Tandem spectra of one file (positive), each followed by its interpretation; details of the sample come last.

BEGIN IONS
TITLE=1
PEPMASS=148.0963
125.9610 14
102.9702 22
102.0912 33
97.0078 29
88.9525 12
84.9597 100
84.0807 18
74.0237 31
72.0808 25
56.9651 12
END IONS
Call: Best ion formula, uncertain: C6H14NO3+. Some main peaks are unassigned, so the spectrum may be mixed. It comes off at 1.1 min. CE 40.

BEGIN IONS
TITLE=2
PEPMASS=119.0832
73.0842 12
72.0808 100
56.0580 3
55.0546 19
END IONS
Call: No confident match or formula. The spectrum may be mixed. It comes off at 1.1 min. CE 40.

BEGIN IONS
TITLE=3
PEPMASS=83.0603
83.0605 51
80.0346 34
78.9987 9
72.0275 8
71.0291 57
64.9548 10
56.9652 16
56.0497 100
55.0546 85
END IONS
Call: Ion formula C4H7N2+; adduct and structure open. Possibly formed in the source. It comes off at 1.1 min. CE 40.

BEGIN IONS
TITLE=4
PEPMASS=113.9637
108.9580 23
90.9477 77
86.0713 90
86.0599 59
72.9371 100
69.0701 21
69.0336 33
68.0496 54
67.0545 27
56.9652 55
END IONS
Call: Reads as iron adduct ion (FeC2H4NO+). Confidence 0.97. The spectrum may be mixed. It comes off at 1.2 min. CE 40.

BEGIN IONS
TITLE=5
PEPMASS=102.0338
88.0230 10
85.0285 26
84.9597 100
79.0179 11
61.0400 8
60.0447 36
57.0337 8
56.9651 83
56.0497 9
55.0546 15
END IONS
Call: Not annotated. The spectrum may be mixed. It comes off at 1.2 min. CE 40.

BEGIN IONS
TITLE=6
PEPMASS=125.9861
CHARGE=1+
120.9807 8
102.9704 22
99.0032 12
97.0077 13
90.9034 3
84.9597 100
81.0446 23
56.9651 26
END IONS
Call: Reads as calcium adduct ion (CaC3H4NO2+). Confidence 0.65. It comes off at 1.0 min. CE 40.

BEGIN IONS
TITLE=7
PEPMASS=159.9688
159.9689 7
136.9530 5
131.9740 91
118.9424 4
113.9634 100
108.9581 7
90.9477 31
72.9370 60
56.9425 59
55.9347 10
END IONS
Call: Reads as inorganic or metal-containing ion. Confidence 0.80. It comes off at 1.3 min. CE 40.

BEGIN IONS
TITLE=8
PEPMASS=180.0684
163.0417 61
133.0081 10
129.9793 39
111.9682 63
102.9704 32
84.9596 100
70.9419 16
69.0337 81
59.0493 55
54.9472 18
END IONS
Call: Ion formula C6H14NO3S+; adduct and structure open. A better scan would help confirm this. Some main peaks are unassigned, so the spectrum may be mixed. It comes off at 1.2 min. CE 40.

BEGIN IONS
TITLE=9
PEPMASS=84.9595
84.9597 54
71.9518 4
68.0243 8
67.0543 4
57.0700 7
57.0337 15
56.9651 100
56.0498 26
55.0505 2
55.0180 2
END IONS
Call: Losses from the precursor: CO to 56.9651. It comes off at 1.2 min. CE 40.

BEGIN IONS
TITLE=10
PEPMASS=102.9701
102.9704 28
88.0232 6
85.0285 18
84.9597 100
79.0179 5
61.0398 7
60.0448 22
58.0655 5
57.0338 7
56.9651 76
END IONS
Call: Losses from the precursor: H2O to 84.9597, CH2O2 to 56.9651. It comes off at 1.1 min. CE 40.

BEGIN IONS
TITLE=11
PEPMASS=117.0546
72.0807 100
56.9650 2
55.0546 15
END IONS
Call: Ion formula C5H9O3+; adduct and structure open. A better scan would help confirm this. Some main peaks are unassigned, so the spectrum may be mixed. The spectrum may be mixed. It comes off at 1.1 min. CE 40.

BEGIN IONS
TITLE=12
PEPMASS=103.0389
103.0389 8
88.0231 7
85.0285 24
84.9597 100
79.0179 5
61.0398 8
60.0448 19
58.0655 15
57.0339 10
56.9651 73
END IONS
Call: Ion formula C4H7O3+; adduct and structure open. A better scan would help confirm this. Some main peaks are unassigned, so the spectrum may be mixed. The spectrum may be mixed. It comes off at 1.0 min. CE 40.

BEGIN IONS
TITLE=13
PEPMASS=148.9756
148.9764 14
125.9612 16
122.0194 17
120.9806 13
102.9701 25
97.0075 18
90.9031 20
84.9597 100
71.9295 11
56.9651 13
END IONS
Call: Reads as inorganic or metal-containing ion. Confidence 0.80. It comes off at 1.2 min. CE 40.

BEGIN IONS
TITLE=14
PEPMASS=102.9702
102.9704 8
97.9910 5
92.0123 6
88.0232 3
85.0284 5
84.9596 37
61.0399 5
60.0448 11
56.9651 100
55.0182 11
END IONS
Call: Losses from the precursor: H2O to 84.9596, CH2O2 to 56.9651. The spectrum may be mixed. It comes off at 1.2 min. CE 40.

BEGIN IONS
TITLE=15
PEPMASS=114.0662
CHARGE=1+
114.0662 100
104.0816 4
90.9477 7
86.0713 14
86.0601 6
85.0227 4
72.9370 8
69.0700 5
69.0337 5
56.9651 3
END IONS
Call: Best ion formula, uncertain: C4H8N3O+. Possibly formed in the source. It comes off at 1.1 min. CE 40.

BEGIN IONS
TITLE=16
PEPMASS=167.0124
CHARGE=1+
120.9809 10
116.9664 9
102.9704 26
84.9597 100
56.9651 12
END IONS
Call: Reads as calcium adduct ion (CaC5H7N2O2+). Confidence 0.75. It comes off at 1.2 min. CE 40.

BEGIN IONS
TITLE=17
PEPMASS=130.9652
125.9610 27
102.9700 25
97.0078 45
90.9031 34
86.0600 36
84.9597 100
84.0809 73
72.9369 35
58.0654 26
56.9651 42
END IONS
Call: Reads as calcium adduct ion (CaC3H2NONa+). Confidence 0.60. It comes off at 1.0 min. CE 40.

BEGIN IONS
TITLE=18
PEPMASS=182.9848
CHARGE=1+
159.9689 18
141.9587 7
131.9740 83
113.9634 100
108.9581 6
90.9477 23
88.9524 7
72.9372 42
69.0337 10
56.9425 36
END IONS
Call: Reads as inorganic or metal-containing ion. Confidence 0.80. It comes off at 1.1 min. CE 40.

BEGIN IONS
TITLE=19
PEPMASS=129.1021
97.0077 23
84.0808 7 C5H10N+ (loss of CH3NO)
84.0444 8 C4H6NO+ (loss of C2H7N)
83.0857 7
83.0604 13 C4H7N2+ (loss of C2H6O)
83.0491 8 C5H7O+ (loss of CH6N2)
70.0652 100 C4H8N+ (loss of C2H5NO)
69.0336 26 C4H5O+ (loss of C2H8N2)
57.0337 11 C3H5O+ (loss of C3H8N2)
55.0547 12 C4H7+ (loss of C2H6N2O)
END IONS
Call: Ion C6H13N2O+, likely [M+H]+ of C6H12N2O; structure open. Confidence 0.82. The spectrum may be mixed. It comes off at 1.0 min. CE 40.

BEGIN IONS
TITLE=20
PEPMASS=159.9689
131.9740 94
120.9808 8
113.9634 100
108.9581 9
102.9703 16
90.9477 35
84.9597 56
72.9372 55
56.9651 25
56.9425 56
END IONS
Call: Reads as inorganic or metal-containing ion. Confidence 0.80. It comes off at 1.1 min. CE 40.

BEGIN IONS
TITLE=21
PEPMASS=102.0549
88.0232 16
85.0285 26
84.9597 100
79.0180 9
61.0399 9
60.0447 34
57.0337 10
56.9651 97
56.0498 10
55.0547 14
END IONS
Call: Ion C4H8NO2+, likely [M+H]+ of C4H7NO2; structure open. Some main peaks are unassigned, so the spectrum may be mixed. The spectrum may be mixed. It comes off at 1.2 min. CE 40.

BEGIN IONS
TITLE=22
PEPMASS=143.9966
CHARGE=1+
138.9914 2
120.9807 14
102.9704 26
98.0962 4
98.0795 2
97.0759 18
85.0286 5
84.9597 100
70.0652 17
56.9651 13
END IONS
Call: Reads as calcium adduct ion (CaC4H5N2Na+). Confidence 0.80. It comes off at 1.2 min. CE 40.

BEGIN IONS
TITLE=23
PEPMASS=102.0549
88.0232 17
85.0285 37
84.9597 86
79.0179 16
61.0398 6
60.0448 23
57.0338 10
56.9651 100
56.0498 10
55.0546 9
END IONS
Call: Ion C4H8NO2+, likely [M+H]+ of C4H7NO2; structure open. Some main peaks are unassigned, so the spectrum may be mixed. The spectrum may be mixed. It comes off at 1.0 min. CE 40.

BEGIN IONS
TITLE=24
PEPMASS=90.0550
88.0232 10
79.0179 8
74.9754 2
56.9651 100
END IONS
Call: Best ion formula, uncertain: C3H8NO2+. Some main peaks are unassigned, so the spectrum may be mixed. The spectrum may be mixed. It comes off at 0.9 min. CE 40.

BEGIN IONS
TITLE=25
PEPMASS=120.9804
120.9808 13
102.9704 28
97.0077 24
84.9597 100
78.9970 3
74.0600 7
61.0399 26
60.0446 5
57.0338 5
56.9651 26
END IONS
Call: Reads as inorganic or metal-containing ion. Confidence 0.80. It comes off at 1.0 min. CE 40.

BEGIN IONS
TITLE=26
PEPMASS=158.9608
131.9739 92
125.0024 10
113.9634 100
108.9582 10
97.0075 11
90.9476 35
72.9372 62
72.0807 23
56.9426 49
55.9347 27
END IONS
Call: Reads as inorganic or metal-containing ion. Confidence 0.80. It comes off at 1.1 min. CE 40.

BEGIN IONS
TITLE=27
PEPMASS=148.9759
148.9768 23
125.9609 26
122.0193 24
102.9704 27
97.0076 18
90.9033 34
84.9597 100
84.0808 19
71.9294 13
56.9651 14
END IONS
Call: Reads as inorganic or metal-containing ion. Confidence 0.80. It comes off at 0.9 min. CE 40.

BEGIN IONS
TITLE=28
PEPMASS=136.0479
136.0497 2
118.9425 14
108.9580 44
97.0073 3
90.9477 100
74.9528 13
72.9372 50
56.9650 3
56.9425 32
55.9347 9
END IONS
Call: Best ion formula, uncertain: C4H7N3NaO+. This ion alone may not settle the call. Some main peaks are unassigned, so the spectrum may be mixed. It comes off at 1.2 min. CE 40.

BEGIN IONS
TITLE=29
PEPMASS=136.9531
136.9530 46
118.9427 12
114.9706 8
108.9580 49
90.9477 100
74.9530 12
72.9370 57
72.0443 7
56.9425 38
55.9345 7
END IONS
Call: Reads as inorganic or metal-containing ion. Confidence 0.80. It comes off at 1.2 min. CE 40.

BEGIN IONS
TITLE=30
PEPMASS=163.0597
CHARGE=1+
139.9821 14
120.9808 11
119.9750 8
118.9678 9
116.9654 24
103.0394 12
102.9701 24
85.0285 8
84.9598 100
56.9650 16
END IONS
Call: Best ion formula, uncertain: C6H11O5+. Some main peaks are unassigned, so the spectrum may be mixed. The spectrum may be mixed. It comes off at 1.2 min. CE 40.

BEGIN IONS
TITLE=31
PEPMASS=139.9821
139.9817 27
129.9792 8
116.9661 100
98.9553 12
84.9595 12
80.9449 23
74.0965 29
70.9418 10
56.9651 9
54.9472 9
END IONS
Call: Reads as inorganic or metal-containing ion. Confidence 0.80. The spectrum may be mixed. It comes off at 1.2 min. CE 40.

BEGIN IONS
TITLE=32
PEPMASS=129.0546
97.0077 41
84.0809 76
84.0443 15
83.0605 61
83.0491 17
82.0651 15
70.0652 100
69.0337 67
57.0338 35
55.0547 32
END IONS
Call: Losses from the precursor: C2H4O2 to 69.0337, C2H2O3 to 55.0547. The spectrum may be mixed. It comes off at 1.0 min. CE 40.

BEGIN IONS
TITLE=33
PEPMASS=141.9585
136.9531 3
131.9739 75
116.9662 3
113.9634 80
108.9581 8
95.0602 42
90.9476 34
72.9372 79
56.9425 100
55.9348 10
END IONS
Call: Reads as inorganic or metal-containing ion. Confidence 0.80. It comes off at 1.3 min. CE 40.

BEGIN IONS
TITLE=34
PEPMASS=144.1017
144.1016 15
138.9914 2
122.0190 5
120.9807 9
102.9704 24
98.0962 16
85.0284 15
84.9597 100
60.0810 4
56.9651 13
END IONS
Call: Ion formula C7H14NO2+; adduct and structure open. Some main peaks are unassigned, so the spectrum may be mixed. The spectrum may be mixed. It comes off at 1.3 min. CE 40.

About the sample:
Organism or sample type: Canis lupus familiaris
MS platform: Thermo Q Exactive Orbitrap
Material: serum
Sample: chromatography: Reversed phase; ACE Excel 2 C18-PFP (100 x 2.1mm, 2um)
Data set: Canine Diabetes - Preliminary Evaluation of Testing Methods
